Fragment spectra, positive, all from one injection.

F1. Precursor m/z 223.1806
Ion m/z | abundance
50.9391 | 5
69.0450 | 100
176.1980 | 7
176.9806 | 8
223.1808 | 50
Ion C13H23N2O+, likely [M+H]+ of C13H22N2O; structure open. Estimated probability 0.90. Elutes at 3.5 min.
Peaks: 69.0450 C3H5N2+; 223.1808 precursor

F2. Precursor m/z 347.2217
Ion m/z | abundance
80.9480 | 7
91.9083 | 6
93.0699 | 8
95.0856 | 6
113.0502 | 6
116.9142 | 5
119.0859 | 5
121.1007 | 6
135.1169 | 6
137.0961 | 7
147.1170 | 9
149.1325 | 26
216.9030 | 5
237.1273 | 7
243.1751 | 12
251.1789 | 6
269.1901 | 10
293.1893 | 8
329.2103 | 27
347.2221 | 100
Ion C21H31O4+, likely [M+H]+ of C21H30O4; structure open. Estimated probability 0.77. Elutes at 3.7 min.
Candidates for C21H30O4 [M+H]+, with the chance of each: 21-hydroxy-5beta-pregnane-3,11,20-trione, CC12CC(=O)C3C(CCC4CC(=O)CCC43C)C1CCC2C(=O)CO (18%); CC12CCCC=C1CCC1C2C(=O)CC2(C)C1CCC2(O)C(=O)CO (16%); CC(=O)C12OC1CC1C3CCC4CC(O)CCC4(C)C3C(=O)CC12C (10%); 17alpha-hydroxy-5alpha-pregnan-3,11,20-trione, CC(=O)C1(O)CCC2C3CCC4CC(=O)CCC4(C)C3C(=O)CC21C (8%); CC(=O)C1(O)CCC2C3CCC4=CC(=O)CC(O)C4(C)C3CCC21C (6%); something else (42%)
Peaks: 93.0699 C7H9+; 95.0856 C7H11+; 119.0859 C9H11+; 121.1007 C9H13+; 135.1169 C10H15+; 137.0961 C9H13O+; 147.1170 C11H15+; 149.1325 C11H17+; 243.1751 C17H23O+; 251.1789 C19H23+; 269.1901 C19H25O+; 293.1893 C21H25O+; 329.2103 C21H29O3+; 347.2221 precursor

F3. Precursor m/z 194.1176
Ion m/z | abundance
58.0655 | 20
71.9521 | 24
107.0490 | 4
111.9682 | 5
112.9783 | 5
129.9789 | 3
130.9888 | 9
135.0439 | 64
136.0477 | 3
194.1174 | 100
Ion C11H16NO2+, likely [M]+ of C11H16NO2; structure open. Estimated probability 0.81. Elutes at 3.2 min.
Candidates for C11H16NO2 [M]+, with the chance of each: (4-carboxyphenyl)methyl-trimethylazanium, C[N+](C)(C)Cc1ccc(C(=O)O)cc1 (48%); (3-carboxyphenyl)methyl-trimethylazanium, C[N+](C)(C)Cc1cccc(C(=O)O)c1 (3%); something else (49%)
Peaks: 58.0655 C3H8N+; 107.0490 C7H7O+; 135.0439 C8H7O2+; 194.1174 precursor

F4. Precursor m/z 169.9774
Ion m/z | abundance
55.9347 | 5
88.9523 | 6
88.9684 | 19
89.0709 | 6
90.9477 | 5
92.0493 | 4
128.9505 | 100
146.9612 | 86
Reads as inorganic or metal-containing ion. Estimated probability 0.80. Elutes at 3.6 min.

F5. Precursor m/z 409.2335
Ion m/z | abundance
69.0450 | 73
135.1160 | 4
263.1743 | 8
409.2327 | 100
Small ions: 69.0450 C3H5N2+. Ranked ion formulas (unconfirmed): C21H33N2O6+ 0.19. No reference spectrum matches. Elutes at 3.1 min.

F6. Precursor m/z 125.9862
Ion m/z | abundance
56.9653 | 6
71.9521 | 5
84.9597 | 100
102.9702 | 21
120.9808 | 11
Probably not a sample metabolite as such: calcium adduct ion, CaC3H4NO2+. Estimated probability 0.65. Elutes at 3.4 min.

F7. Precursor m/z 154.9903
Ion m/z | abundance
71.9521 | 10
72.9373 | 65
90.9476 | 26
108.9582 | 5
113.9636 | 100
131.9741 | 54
Reads as inorganic or metal-containing ion. Estimated probability 0.80. Elutes at 3.3 min.

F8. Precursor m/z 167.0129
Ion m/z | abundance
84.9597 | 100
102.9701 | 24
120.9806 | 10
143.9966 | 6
Reads as inorganic or metal-containing ion. Estimated probability 0.80. Elutes at 3.2 min.

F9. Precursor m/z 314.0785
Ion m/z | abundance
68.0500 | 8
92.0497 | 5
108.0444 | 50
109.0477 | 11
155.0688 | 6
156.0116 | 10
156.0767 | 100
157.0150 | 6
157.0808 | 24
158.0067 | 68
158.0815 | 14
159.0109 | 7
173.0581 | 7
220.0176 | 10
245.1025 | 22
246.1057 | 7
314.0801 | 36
Small ions: 158.0815 C7H12NO3+, 156.0767 C6H10N3O2+, 108.0444 C6H6NO+, 68.0500 C4H6N+. No formula scored well. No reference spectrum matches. Elutes at 3.6 min.

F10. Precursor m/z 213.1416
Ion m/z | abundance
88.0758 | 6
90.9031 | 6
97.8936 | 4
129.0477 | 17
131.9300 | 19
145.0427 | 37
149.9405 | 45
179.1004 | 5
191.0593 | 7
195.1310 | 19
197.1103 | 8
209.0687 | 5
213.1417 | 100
Losses from the precursor: H2O to 195.1310. No formula scored well. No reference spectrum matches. Elutes at 3.6 min.

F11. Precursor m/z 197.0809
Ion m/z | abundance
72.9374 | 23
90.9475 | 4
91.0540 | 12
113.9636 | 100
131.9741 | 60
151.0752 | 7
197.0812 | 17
Ion C10H13O4+, likely [M+H]+ of C10H12O4; structure open. Some main peaks are unassigned, so the spectrum may be mixed. Elutes at 3.3 min.

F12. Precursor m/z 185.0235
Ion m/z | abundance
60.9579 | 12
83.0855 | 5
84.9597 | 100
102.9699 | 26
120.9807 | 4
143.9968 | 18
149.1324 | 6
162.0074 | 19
Probably not a sample metabolite as such: calcium adduct ion, CaC5H9N2O3+. Estimated probability 0.93. Elutes at 3.9 min.

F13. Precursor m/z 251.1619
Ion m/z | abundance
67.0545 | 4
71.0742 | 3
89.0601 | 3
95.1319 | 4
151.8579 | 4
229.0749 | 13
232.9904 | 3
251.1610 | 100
Small ions: 89.0601 C4H9O2+, 67.0545 C5H7+. No formula scored well. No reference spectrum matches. Elutes at 3.5 min.

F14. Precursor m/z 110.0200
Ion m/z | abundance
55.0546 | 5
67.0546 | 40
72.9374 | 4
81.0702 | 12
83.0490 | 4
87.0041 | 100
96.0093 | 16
No formula scored well. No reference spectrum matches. Elutes at 3.9 min.

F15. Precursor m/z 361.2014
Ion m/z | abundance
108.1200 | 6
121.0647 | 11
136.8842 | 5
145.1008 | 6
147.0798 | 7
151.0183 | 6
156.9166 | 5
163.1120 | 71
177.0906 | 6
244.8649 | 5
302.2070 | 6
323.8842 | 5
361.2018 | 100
Tentatively Cortisone, CC12CCC(=O)C=C1CCC1C2C(=O)CC2(C)C1CCC2(O)C(=O)CO (C21H28O5, [M+H]+). Estimated probability 0.55. Elutes at 3.9 min.
Candidates for C21H28O5 [M+H]+, with the chance of each: Cortisone, CC12CCC(=O)C=C1CCC1C2C(=O)CC2(C)C1CCC2(O)C(=O)CO (55%); something else (45%)
Peaks: 121.0647 C8H9O+; 145.1008 C11H13+; 147.0798 C10H11O+; 163.1120 C11H15O+; 177.0906 C11H13O2+; 361.2018 precursor

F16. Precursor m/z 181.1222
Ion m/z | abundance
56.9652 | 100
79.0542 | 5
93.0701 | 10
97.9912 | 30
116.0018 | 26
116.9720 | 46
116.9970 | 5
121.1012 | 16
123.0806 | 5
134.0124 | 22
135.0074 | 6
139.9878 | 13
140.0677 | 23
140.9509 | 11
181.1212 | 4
Tentative composition C11H17O2+. This ion alone may not settle the call. Some main peaks are unassigned, so the spectrum may be mixed. Elutes at 3.6 min.

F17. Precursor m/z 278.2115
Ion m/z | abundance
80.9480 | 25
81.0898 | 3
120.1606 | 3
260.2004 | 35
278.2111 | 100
Ion C17H28NO2+, likely [M+H]+ of C17H27NO2; structure open. Estimated probability 0.75. Elutes at 3.8 min.
Candidates for C17H27NO2 [M+H]+, with the chance of each: CC1CC(O)C23CC4CN(C)CCC4C2C(=O)CC3C1 (8%); CC1CC2CC(=O)C3CCCN4CCCCC23C4(O)C1 (4%); something else (88%)
Peaks: 260.2004 C17H26NO+; 278.2111 precursor

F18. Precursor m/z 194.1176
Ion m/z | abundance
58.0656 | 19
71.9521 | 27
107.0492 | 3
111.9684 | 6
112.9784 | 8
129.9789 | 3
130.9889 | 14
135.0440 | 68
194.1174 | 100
Ion C11H16NO2+, likely [M]+ of C11H16NO2; structure open. Estimated probability 0.81. Elutes at 3.7 min.
Candidates for C11H16NO2 [M]+, with the chance of each: (4-carboxyphenyl)methyl-trimethylazanium, C[N+](C)(C)Cc1ccc(C(=O)O)cc1 (48%); (3-carboxyphenyl)methyl-trimethylazanium, C[N+](C)(C)Cc1cccc(C(=O)O)c1 (3%); something else (49%)
Peaks: 58.0656 C3H8N+; 107.0492 C7H7O+; 135.0440 C8H7O2+; 194.1174 precursor

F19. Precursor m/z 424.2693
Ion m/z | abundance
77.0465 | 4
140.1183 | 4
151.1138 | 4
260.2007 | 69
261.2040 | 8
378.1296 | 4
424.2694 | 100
Tentative composition C23H38NO6+. Estimated probability 0.50. Elutes at 3.6 min.
Peaks: 260.2007 C17H26NO+; 424.2694 precursor

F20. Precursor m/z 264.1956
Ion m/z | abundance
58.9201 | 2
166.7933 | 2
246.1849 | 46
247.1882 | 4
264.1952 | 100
Ion C16H26NO2+, likely [M+H]+ of C16H25NO2; structure open. Estimated probability 0.79. Elutes at 3.5 min.
Candidates for C16H25NO2 [M+H]+, with the chance of each: Fawcettimine, CC1CC2CC(=O)C3CCCN4CCCC23C4(O)C1 (23%); Lycodoline, CC1CC2CC(=O)C3CCCN4CCCC2(O)C34C1 (13%); CC1CC2CC3OC24C(O)CCN2CCCC3C24C1 (6%); something else (58%)
Peaks: 246.1849 C16H24NO+; 264.1952 precursor

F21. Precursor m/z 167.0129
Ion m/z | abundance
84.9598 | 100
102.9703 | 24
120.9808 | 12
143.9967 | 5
Probably not a sample metabolite as such: calcium adduct ion, CaC5H7N2O2+. Estimated probability 0.86. Elutes at 3.8 min.

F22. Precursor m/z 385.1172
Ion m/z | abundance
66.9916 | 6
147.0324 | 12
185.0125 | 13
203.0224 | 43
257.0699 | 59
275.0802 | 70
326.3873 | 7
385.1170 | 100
Reads as metal adduct ion. Estimated probability 0.51. Elutes at 3.9 min.

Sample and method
Organism or sample type: Homo sapiens
Acquired on: Q Exactive
Method: C18 positive mode Q Exactive
Clinical group: sleep deprivation
Material: blood plasma
Time: Visit1
Extract: methanol-water (4:1)
Sampling clock time: 17:20
Data set: ONR Primary - Human-Plasma
Keywords: GNPS, metabolomics, sleep, humans
MassIVE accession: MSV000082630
